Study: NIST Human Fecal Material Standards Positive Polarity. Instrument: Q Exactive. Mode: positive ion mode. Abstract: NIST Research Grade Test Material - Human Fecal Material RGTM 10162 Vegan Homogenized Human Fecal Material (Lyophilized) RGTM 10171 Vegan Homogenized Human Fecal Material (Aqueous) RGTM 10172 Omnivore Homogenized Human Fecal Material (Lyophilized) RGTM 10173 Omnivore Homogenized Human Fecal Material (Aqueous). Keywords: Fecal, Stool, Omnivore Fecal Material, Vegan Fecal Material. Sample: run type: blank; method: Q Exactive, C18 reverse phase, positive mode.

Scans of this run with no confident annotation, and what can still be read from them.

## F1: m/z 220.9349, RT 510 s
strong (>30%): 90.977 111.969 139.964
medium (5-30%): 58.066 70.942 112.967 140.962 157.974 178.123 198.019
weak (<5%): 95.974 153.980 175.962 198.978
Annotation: Likely inorganic or metal-containing ion. Estimated probability 0.80.

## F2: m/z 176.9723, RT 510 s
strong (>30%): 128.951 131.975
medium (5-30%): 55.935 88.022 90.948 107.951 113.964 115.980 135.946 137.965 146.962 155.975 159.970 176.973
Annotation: Likely inorganic or metal-containing ion. Estimated probability 0.80.

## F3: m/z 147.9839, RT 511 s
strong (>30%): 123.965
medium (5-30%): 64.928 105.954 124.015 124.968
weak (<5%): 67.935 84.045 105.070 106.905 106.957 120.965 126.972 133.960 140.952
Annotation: Likely inorganic or metal-containing ion. Estimated probability 0.80.

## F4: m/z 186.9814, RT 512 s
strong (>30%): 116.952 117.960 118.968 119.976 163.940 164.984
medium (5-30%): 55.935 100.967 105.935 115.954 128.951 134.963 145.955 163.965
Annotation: Likely inorganic or metal-containing ion. Estimated probability 0.80.

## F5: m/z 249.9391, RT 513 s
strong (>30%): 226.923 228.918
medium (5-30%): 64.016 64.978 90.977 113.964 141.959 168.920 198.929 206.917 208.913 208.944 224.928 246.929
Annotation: Likely inorganic or metal-containing ion. Estimated probability 0.80.

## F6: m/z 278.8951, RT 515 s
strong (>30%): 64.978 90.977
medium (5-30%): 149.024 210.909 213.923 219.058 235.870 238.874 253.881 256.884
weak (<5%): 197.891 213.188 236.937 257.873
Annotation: Likely inorganic or metal-containing ion. Estimated probability 0.80.

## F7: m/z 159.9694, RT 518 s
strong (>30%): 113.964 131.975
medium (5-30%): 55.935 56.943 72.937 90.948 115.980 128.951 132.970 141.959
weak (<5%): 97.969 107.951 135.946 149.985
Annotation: Likely inorganic or metal-containing ion. Estimated probability 0.80.

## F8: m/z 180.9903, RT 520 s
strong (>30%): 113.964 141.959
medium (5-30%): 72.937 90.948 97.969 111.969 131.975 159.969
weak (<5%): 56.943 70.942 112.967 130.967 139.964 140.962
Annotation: Likely inorganic or metal-containing ion. Estimated probability 0.80.
